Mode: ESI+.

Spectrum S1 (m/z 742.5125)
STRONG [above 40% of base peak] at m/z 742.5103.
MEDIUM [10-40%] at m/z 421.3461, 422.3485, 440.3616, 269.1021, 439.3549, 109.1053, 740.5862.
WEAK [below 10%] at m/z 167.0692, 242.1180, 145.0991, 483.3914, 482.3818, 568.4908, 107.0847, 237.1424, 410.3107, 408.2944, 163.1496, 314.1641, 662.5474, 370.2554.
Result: Mass differences fit HPO3 to 662.5474. Fragments with one fitting formula: 107.0847 C8H11+. Retention 10.4 min.

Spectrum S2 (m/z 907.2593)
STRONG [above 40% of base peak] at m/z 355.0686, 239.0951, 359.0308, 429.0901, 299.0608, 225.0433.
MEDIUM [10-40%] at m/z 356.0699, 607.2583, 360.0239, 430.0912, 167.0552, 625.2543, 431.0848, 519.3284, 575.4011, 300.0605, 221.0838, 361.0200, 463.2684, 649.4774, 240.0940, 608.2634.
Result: Likely siloxane background ion. Retention 10.5 min.

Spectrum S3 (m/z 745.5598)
STRONG [above 40% of base peak] at m/z 745.5580 [C45H77O8+ (precursor)], 633.4374 [C37H61O8+].
MEDIUM [10-40%] at m/z 634.4352, 521.3080 [C29H45O8+].
WEAK [below 10%] at m/z 195.0036, 522.3079, 523.3107, 635.4571, 743.5975, 241.0643, 100.0771, 636.4558, 127.0784, 163.1436, 590.4289, 227.0875, 589.4561, 231.9785, 635.4048, 161.1352, 178.1646, 477.9387.
Result: Ion formula probably C45H77O8+. Retention 10.9 min.

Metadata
Organism or sample type: Atta texana
MS platform: maXis
Study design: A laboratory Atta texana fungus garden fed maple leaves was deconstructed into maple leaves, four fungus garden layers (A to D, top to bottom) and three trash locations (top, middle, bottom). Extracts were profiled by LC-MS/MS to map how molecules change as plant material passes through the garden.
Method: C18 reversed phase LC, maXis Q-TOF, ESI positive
Material: fungus garden
Extract: dichloromethane-methanol (2:1)
Setting: fungus garden layer D
Data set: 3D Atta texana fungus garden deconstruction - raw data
